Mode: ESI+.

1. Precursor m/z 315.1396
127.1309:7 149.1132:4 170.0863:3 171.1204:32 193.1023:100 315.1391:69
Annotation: Candidate ion formulas, none certain: C19H23O2S+ (score 0.42, explains 50%). Retention time: 199 s.

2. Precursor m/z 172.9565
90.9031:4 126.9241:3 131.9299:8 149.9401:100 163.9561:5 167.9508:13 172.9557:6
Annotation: Likely inorganic or metal-containing ion. Retention time: 226 s.

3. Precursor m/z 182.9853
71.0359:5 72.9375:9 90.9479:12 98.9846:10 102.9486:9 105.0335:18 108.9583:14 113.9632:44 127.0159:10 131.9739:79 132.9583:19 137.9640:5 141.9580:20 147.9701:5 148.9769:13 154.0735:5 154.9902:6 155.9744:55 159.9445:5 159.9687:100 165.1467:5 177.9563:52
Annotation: Likely inorganic or metal-containing ion. Retention time: 220 s.

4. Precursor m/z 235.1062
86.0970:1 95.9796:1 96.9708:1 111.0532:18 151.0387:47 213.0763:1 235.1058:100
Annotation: Ion formula probably C12H15N2O3+. A better scan would help confirm this. Retention time: 216 s.
Assigned peaks: 151.0387: C8H7O3+; 235.1058: precursor

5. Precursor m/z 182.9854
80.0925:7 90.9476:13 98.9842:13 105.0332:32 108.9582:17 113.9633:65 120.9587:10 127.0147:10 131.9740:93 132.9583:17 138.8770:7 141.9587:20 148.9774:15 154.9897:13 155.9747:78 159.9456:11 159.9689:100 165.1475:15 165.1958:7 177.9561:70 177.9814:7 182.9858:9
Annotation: Likely inorganic or metal-containing ion. Retention time: 223 s.

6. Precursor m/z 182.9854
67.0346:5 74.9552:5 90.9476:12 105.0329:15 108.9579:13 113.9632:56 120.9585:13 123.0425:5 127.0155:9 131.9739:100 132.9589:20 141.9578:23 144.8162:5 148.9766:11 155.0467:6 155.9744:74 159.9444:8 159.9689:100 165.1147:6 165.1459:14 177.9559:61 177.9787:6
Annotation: Likely inorganic or metal-containing ion. Retention time: 210 s.

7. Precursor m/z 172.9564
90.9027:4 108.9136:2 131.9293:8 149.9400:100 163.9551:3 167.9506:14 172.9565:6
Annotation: Likely inorganic or metal-containing ion. Retention time: 197 s.

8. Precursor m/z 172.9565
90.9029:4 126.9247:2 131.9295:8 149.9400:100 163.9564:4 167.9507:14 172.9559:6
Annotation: Likely inorganic or metal-containing ion. Retention time: 214 s.

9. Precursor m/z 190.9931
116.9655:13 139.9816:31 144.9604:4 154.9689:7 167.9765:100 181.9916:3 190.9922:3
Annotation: Likely inorganic or metal-containing ion. Retention time: 232 s.

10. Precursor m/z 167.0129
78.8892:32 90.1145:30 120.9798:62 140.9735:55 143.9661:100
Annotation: Likely inorganic or metal-containing ion. A better scan would help confirm this. Retention time: 231 s.

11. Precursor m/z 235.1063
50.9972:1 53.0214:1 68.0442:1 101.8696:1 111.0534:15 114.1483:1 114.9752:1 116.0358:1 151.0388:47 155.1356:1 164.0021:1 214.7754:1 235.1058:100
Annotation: Ion formula probably C12H15N2O3+. Retention time: 218 s.
Assigned peaks: 151.0388: C8H7O3+; 235.1058: precursor

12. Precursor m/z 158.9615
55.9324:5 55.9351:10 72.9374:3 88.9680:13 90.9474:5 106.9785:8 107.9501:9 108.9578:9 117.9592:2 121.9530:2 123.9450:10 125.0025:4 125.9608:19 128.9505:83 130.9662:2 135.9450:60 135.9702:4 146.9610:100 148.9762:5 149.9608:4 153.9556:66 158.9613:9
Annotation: Likely inorganic or metal-containing ion. Retention time: 198 s.

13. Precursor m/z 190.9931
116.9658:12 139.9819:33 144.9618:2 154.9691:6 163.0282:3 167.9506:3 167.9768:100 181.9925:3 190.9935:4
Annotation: Likely inorganic or metal-containing ion. Retention time: 219 s.

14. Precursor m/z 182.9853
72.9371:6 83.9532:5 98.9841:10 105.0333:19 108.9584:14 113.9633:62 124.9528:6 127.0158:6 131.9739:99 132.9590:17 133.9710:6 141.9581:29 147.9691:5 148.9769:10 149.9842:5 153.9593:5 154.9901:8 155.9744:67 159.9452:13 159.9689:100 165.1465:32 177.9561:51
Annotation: Likely inorganic or metal-containing ion. Retention time: 196 s.

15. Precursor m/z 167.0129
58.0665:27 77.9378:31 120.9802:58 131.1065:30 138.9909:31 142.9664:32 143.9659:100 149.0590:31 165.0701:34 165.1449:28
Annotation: Likely inorganic or metal-containing ion. A better scan would help confirm this. Retention time: 204 s.

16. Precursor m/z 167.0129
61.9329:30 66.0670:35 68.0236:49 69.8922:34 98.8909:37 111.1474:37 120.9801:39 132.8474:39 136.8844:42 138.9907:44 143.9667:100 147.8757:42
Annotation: Likely inorganic or metal-containing ion. A better scan would help confirm this. Retention time: 219 s.

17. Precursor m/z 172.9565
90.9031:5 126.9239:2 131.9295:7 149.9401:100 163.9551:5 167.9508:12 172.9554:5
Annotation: Likely inorganic or metal-containing ion. Retention time: 212 s.

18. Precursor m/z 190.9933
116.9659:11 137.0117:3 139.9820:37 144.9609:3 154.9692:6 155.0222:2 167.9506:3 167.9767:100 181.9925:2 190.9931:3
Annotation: Likely inorganic or metal-containing ion. Retention time: 194 s.

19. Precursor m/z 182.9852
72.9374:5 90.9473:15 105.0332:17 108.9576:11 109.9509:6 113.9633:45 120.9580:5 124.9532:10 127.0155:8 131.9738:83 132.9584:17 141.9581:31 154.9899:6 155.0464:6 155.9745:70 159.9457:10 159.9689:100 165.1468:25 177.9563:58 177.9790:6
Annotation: Likely inorganic or metal-containing ion. Retention time: 196 s.

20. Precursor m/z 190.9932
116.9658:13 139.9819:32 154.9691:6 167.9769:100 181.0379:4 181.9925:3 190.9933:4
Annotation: Likely inorganic or metal-containing ion. Retention time: 207 s.

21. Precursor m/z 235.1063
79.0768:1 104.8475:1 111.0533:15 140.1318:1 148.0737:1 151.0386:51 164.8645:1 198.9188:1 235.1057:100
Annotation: Ion formula probably C12H15N2O3+. A better scan would help confirm this. Retention time: 229 s.
Assigned peaks: 151.0386: C8H7O3+; 235.1057: precursor

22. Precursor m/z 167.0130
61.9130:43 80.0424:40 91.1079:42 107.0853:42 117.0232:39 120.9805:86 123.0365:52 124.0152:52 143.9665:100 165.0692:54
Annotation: Likely inorganic or metal-containing ion. A better scan would help confirm this. Retention time: 218 s.

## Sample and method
MS platform: LTQ Orbitrap Elite
Study design: Coastal water and aerosol samples were collected near a sewage-polluted river mouth and at a reference site to test whether coastal water pollution transfers to air in sea spray aerosol. Non-targeted LC-MS/MS was used to find chemical links between polluted water and aerosol.
This injection: run type: blank
Project: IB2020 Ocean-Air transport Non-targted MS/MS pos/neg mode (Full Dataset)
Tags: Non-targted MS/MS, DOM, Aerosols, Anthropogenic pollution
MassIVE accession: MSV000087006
